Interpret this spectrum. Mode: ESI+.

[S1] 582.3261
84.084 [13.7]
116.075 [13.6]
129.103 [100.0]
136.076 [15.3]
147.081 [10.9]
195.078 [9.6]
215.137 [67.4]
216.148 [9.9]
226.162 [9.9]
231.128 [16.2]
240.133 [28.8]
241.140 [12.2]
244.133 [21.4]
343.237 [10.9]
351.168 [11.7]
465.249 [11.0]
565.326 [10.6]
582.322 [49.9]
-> Best ion formula, uncertain: C26H44N7O8+. A better scan would help confirm this. It comes off at 2.6 min.
Assigned peaks: 129.103 C6H13N2O+; 136.076 C8H10NO+; 147.081 C10H11O+; 215.137 C10H19N2O3+; 216.148 C13H18N3+; 240.133 C11H18N3O3+; 244.133 C15H18NO2+; 343.237 C21H31N2O2+; 582.322 precursor

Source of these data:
Species named by the depositors: Homo sapiens
Instrument: maXis
Preparation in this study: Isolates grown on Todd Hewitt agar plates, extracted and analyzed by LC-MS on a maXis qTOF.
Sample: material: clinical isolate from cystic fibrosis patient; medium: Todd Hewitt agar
Study: CF Strains Todd Hewitt Agar
